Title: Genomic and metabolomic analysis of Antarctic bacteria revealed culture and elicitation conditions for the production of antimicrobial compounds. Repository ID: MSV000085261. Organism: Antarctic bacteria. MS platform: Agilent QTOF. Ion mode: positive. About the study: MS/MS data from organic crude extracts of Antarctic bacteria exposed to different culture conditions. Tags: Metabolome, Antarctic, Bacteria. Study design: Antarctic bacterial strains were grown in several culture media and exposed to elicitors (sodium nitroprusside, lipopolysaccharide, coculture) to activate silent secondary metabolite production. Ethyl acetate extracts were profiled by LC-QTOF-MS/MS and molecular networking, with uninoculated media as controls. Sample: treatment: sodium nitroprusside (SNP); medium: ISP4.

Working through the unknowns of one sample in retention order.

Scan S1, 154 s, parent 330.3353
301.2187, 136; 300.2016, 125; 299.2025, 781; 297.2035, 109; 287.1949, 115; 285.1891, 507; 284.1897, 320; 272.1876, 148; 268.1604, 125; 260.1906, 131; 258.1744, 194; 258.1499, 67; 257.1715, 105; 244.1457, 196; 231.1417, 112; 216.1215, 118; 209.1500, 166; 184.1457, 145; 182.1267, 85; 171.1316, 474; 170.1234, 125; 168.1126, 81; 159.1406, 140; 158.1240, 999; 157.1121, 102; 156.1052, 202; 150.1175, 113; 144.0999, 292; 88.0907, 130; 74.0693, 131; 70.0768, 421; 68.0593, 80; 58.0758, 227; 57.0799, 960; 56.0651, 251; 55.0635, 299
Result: Ion formula probably C20H44NO2+. This scan alone may not settle the call. Much of the strong signal is not assigned to this ion.

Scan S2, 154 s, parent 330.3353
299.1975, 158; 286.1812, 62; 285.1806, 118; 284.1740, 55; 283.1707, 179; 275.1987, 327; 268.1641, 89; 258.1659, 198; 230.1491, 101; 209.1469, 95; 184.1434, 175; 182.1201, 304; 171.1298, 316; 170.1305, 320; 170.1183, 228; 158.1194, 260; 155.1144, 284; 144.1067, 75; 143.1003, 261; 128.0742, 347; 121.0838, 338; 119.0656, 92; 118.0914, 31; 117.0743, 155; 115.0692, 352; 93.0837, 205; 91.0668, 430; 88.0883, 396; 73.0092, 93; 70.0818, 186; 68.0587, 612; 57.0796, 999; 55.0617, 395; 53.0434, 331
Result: Ion formula probably C20H44NO2+. Much of the strong signal is not assigned to this ion.

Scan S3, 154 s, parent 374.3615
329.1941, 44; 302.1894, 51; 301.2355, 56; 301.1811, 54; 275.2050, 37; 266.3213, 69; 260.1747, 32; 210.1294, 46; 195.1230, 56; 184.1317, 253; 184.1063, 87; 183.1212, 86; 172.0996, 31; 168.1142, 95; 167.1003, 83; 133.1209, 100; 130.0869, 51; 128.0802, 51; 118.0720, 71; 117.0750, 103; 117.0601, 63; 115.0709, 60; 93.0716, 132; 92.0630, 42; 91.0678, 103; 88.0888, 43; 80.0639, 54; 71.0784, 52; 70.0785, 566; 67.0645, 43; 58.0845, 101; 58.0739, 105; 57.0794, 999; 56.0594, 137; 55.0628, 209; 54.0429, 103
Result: Ion formula probably C22H48NO3+. Another ion of the same compound would help confirm this. Much of the strong signal is not assigned to this ion.

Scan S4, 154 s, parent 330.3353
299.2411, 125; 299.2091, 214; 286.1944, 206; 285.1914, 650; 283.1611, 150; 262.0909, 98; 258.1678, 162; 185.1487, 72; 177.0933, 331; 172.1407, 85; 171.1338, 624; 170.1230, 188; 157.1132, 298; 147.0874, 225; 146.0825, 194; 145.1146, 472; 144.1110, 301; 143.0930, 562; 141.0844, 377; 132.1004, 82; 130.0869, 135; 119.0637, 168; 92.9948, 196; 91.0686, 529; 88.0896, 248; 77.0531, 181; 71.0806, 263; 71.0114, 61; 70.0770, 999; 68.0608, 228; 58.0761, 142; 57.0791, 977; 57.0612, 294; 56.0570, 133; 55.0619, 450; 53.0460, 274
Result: Ion formula probably C20H44NO2+. Much of the strong signal is not assigned to this ion.

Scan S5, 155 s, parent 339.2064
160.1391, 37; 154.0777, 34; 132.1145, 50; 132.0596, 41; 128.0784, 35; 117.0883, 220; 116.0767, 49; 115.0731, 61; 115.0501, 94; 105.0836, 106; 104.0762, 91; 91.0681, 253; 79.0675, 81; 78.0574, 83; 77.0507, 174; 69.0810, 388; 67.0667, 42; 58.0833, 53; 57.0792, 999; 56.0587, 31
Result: Ion formula probably C21H27N2O2+. This scan alone may not settle the call. Much of the strong signal is not assigned to this ion.

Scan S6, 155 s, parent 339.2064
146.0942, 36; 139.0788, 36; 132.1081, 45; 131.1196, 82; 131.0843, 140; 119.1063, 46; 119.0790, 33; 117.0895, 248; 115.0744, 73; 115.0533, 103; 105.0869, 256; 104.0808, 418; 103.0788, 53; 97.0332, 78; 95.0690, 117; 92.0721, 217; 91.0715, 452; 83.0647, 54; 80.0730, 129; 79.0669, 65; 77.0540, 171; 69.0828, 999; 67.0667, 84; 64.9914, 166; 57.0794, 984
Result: Ion formula probably C21H27N2O2+. This scan alone may not settle the call. Much of the strong signal is not assigned to this ion.

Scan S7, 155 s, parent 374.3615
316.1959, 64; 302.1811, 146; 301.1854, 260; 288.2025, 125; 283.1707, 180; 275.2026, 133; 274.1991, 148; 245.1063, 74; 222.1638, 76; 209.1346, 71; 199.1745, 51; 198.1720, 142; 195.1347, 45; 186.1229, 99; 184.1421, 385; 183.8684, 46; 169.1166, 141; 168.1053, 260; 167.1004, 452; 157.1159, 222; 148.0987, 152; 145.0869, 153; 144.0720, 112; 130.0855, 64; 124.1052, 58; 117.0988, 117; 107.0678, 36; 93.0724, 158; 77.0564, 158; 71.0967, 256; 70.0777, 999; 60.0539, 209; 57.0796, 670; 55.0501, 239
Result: Composition C22H48NO3+; not identified further. Another ion of the same compound would help confirm this. Much of the strong signal is not assigned to this ion.

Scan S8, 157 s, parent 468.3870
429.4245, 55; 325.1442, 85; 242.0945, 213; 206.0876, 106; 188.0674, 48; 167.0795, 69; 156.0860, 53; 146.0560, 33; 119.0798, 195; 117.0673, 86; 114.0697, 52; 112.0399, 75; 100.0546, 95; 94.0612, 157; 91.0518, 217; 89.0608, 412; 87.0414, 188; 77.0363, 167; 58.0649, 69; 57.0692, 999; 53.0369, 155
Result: Tentatively Hexaethylene glycol monododecyl ether, CCCCCCCCCCCCOCCOCCOCCOCCOCCOCCO or a related isomer (C24H50O7, [M+NH4]+). Likely class: Organooxygen compounds. This scan alone may not settle the call. (p = 0.50).
Assigned peaks: 53.0369: C4H5+ | 57.0692: C4H9+
Candidates for C24H50O7 [M+NH4]+, with the chance of each: Hexaethylene glycol monododecyl ether, CCCCCCCCCCCCOCCOCCOCCOCCOCCOCCO: 0.50 | something else: 0.50

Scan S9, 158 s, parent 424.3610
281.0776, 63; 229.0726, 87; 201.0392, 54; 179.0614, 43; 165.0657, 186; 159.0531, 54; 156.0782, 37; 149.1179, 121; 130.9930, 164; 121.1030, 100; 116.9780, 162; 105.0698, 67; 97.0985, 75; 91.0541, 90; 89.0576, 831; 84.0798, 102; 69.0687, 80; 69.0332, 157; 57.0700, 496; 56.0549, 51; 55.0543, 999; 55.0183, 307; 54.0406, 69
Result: Tentatively Laureth-5, CCCCCCCCCCCCOCCOCCOCCOCCOCCO or a related isomer (C22H46O6, [M+NH4]+). Likely class: Organooxygen compounds. This scan alone may not settle the call. (p = 0.52).
Assigned peaks: 55.0183: C3H3O+ | 55.0543: C4H7+ | 57.0700: C4H9+ | 69.0332: C4H5O+ | 69.0687: C5H9+ | 91.0541: C7H7+ | 105.0698: C8H9+ | 149.1179: C7H17O3+
Candidates for C22H46O6 [M+NH4]+, with the chance of each: Laureth-5, CCCCCCCCCCCCOCCOCCOCCOCCOCCO: 0.52 | CCCCCCCCC(C)CCOCCOCCOCCOCCOCCO: 0.04 | CCCCCCC(C)CCCCOCCOCCOCCOCCOCCO: 0.04 | CCCCCC(C)CCCCCOCCOCCOCCOCCOCCO: 0.04 | something else: 0.36

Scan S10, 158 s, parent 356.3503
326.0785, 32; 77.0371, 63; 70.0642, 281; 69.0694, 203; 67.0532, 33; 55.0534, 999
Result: Likely n-oleyldiethanolamine, CCCCCCCCC=CCCCCCCCCN(CCO)CCO or a close isomer (C22H45NO2, [M+H]+). (p = 0.73).
Assigned peaks: 55.0534: C4H7+ | 69.0694: C5H9+ | 70.0642: C4H8N+ | 77.0371: C6H5+
Candidates for C22H45NO2 [M+H]+, with the chance of each: n-oleyldiethanolamine, CCCCCCCCC=CCCCCCCCCN(CCO)CCO: 0.73 | something else: 0.27

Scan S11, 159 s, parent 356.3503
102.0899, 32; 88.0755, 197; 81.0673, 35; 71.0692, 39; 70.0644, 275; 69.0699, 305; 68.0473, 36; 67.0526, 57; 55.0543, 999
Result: Likely n-oleyldiethanolamine, CCCCCCCCC=CCCCCCCCCN(CCO)CCO or a close isomer (C22H45NO2, [M+H]+). (p = 0.72).
Assigned peaks: 55.0543: C4H7+ | 67.0526: C5H7+ | 69.0699: C5H9+ | 70.0644: C4H8N+ | 88.0755: C4H10NO+
Candidates for C22H45NO2 [M+H]+, with the chance of each: n-oleyldiethanolamine, CCCCCCCCC=CCCCCCCCCN(CCO)CCO: 0.72 | something else: 0.28

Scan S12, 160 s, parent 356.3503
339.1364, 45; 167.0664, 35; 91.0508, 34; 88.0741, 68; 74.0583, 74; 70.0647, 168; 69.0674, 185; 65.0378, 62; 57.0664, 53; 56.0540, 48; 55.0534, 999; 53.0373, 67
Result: Likely n-oleyldiethanolamine, CCCCCCCCC=CCCCCCCCCN(CCO)CCO or a close isomer (C22H45NO2, [M+H]+). (p = 0.72).
Assigned peaks: 53.0373: C4H5+ | 55.0534: C4H7+ | 65.0378: C5H5+ | 70.0647: C4H8N+ | 74.0583: C3H8NO+ | 88.0741: C4H10NO+
Candidates for C22H45NO2 [M+H]+, with the chance of each: n-oleyldiethanolamine, CCCCCCCCC=CCCCCCCCCN(CCO)CCO: 0.72 | something else: 0.28

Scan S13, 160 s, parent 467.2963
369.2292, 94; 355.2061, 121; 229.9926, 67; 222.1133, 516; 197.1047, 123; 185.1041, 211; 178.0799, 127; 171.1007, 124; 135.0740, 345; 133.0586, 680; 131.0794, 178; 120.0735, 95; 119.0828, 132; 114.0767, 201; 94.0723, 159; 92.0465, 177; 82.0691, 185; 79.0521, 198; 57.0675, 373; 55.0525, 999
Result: Small ions: 131.0794 C5H11N2O2+, 55.0525 C4H7+. No formula scored well. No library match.

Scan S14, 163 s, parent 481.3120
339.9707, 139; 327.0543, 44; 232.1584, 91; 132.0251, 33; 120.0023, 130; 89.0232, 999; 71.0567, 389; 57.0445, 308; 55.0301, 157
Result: Ion formula probably C25H46NaO7+. Another ion of the same compound would help confirm this.

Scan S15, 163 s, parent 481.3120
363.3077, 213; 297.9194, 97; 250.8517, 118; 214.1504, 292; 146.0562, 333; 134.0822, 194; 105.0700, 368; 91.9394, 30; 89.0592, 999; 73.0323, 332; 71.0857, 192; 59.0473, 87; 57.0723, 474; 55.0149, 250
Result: Small ions: 105.0700 C8H9+, 89.0592 C4H9O2+, 71.0857 C5H11+. No formula scored well. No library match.

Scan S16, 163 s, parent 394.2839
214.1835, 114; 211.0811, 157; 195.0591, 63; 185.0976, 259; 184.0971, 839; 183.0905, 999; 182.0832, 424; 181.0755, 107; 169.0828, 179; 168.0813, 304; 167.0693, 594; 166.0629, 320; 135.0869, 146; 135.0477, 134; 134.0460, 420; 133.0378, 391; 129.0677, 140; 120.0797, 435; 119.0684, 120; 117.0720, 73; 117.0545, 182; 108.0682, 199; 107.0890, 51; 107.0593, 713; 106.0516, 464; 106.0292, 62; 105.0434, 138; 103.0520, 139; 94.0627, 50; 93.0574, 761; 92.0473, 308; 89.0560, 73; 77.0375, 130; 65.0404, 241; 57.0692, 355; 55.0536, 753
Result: Small ions: 119.0684 C5H11O3+, 57.0692 C4H9+, 55.0536 C4H7+. No formula scored well. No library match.
